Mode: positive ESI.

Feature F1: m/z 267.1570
81.0713|4 [C6H9+]
83.0500|5 [C5H7O+]
93.0704|11 [C7H9+]
95.0510|4 [C6H7O+]
95.0862|7 [C7H11+]
105.0702|4 [C8H9+]
107.0850|6 [C8H11+]
111.0789|4 [C7H11O+]
123.0789|4 [C8H11O+]
133.0668|7
133.0989|4
135.0772|4
135.1153|4 [C10H15+]
149.0969|5 [C10H13O+]
159.1173|4 [C12H15+]
215.0254|4
229.0739|4
245.0697|6
249.1467|24 [C15H21O3+ (loss of H2O)]
265.1444|10
265.2652|17
267.1565|100 [precursor]
Result: Tentative composition C15H23O4+. Elutes at 5.5 min.
Candidates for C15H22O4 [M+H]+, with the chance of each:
CC1=COC2OC3(C)CCC4C(C)CCC1C24OO3: 0.22
not listed: 0.78

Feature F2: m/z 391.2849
107.0852|47 [C8H11+]
109.1006|38 [C8H13+]
119.0845|30 [C9H11+]
121.1003|33 [C9H13+]
133.1009|49 [C10H13+]
135.1171|31 [C10H15+]
145.1013|40 [C11H13+]
147.1173|66 [C11H15+]
149.1323|41 [C11H17+]
159.1150|34 [C12H15+]
161.1323|58 [C12H17+]
199.1465|30 [C15H19+]
201.1629|39 [C15H21+]
215.1795|61 [C16H23+]
309.2582|71 [C23H33+ (loss of CH6O4)]
327.2703|56 [C23H35O+ (loss of CH2O2 + H2O)]
335.1879|33
353.2006|39
355.2665|100 [C24H35O2+ (loss of 2 H2O)]
373.2776|30 [C24H37O3+ (loss of H2O)]
389.1986|64
389.2311|83
Result: [M+H]+ of C24H38O4; probably 12-Ketolithocholic acid, CC(CCC(=O)O)C1CCC2C3CCC4CC(O)CCC4(C)C3CC(=O)C12C or a near isomer. Elutes at 5.4 min.
Candidates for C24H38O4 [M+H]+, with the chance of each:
12-Ketolithocholic acid, CC(CCC(=O)O)C1CCC2C3CCC4CC(O)CCC4(C)C3CC(=O)C12C: 0.22
3a,7k-chenodeoxy-cholic-acid, CC(CCC(=O)O)C1CCC2C3C(=O)CC4CC(O)CCC4(C)C3CCC12C: 0.07
3beta-Hydroxy-11-oxo-5beta-cholan-24-oic Acid, CC(CCC(=O)O)C1CCC2C3CCC4CC(O)CCC4(C)C3C(=O)CC12C: 0.06
7beta-Hydroxy-12-oxo-5beta-cholan-24-oic Acid, CC(CCC(=O)O)C1CCC2C3C(O)CC4CCCCC4(C)C3CC(=O)C12C: 0.05
CC(CCC(=O)O)C1CCC2C3CC(=O)C4CC(O)CCC4(C)C3CCC12C: 0.05
not listed: 0.55

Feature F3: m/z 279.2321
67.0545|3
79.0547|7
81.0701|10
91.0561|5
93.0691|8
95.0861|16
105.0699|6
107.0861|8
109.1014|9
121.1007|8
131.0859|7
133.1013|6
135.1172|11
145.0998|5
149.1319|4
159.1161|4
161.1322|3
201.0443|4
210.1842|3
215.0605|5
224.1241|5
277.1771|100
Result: Tentative composition C18H31O2+. This scan alone may not settle the call. Much of the strong signal is not assigned to this ion. Elutes at 5.4 min.

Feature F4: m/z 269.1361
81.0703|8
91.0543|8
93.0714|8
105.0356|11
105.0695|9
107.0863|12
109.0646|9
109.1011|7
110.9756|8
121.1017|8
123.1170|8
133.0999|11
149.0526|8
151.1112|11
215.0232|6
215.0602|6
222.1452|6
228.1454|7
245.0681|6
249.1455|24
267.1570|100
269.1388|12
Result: Tentative composition C14H21O5+. This scan alone may not settle the call. Much of the strong signal is not assigned to this ion. Elutes at 5.3 min.

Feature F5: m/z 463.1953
107.0864|2 [C8H11+]
125.0965|5 [C8H13O+]
135.1166|2 [C10H15+]
147.1164|2 [C11H15+]
180.1028|6
217.1432|2 [C11H21O4+]
227.1288|4 [C12H19O4+]
233.0799|4
243.0845|8
245.1365|3
255.1627|3
261.1107|2
341.1577|4
347.1108|15 [C16H20NaO7+]
348.1150|3
443.2720|4
460.2718|3
460.3354|7
461.2544|14
461.2896|17
461.3381|7
463.1955|100 [precursor]
Result: Tentative composition C22H32NaO9+. This scan alone may not settle the call. Elutes at 5.3 min.

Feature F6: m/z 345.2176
105.0332|17 [C7H5O+]
123.0559|6 [C6H7N2O+]
146.0600|33 [C9H8NO+]
147.0566|22 [C8H7N2O+]
161.0707|10 [C9H9N2O+]
162.0541|12 [C9H8NO2+]
163.0768|15 [C10H11O2+]
172.0383|8 [C10H6NO2+]
184.0756|20 [C12H10NO+]
185.0730|7 [C11H9N2O+]
187.0867|9 [C11H11N2O+]
201.0670|7 [C11H9N2O2+]
205.0605|7 [C10H9N2O3+]
206.0681|20
207.0757|6 [C10H11N2O3+]
216.0670|14 [C12H10NO3+]
219.0759|20 [C11H11N2O3+]
284.2014|46 [C19H26NO+ (loss of CH3NO2)]
285.1973|100 [C18H25N2O+ (loss of C2H4O2)]
286.1997|21
327.2052|6 [C20H27N2O2+ (loss of H2O)]
345.2169|48 [precursor]
Result: Ion C20H29N2O3+, likely [M+H]+ of C20H28N2O3; structure open. Elutes at 5.3 min.

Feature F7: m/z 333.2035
81.0707|14 [C6H9+]
93.0692|8 [C7H9+]
95.0857|17 [C7H11+]
97.1011|6 [C7H13+]
105.0336|34 [C7H5O+]
109.1014|12 [C8H13+]
121.1010|12 [C9H13+]
122.0974|17
125.0984|7
135.1165|7 [C10H15+]
149.0599|100 [C9H9O2+]
150.0645|17
201.0439|8
210.1482|17
219.0549|7
245.0731|7
247.0869|7
263.0806|6
272.2006|13
316.2651|15
331.1902|31
333.2041|30 [precursor]
Result: Tentative composition C20H29O4+. This scan alone may not settle the call. Elutes at 5.4 min.

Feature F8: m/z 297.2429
79.0547|24 [C6H7+]
81.0714|44 [C6H9+]
83.0860|39 [C6H11+]
91.0544|28 [C7H7+]
93.0698|65 [C7H9+]
95.0856|76 [C7H11+]
97.0648|18 [C6H9O+]
105.0699|26 [C8H9+]
107.0859|53 [C8H11+]
109.1014|48 [C8H13+]
111.0812|22 [C7H11O+]
119.0861|18 [C9H11+]
121.1009|43 [C9H13+]
131.0854|18 [C10H11+]
133.0649|51 [C9H9O+]
133.0995|18 [C10H13+]
135.1167|54 [C10H15+]
145.1016|20 [C11H13+]
147.1163|21 [C11H15+]
149.1333|38 [C11H17+]
224.2013|53
225.2036|100
Result: Tentative composition C18H33O3+. This scan alone may not settle the call. Elutes at 5.5 min.

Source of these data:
Sample origin: Homo sapiens
Acquired on: impact
Study design: Untargeted LC-MS/MS metabolomics of human urine and stool samples from people with type 1 diabetes and non-diabetic controls, with normal or overweight status. The design supports comparing disease groups and body-weight groups.
Sample metadata: method: C18 RP-UHPLC, positive mode, Bruker Maxis Impact; material: Stool
Title: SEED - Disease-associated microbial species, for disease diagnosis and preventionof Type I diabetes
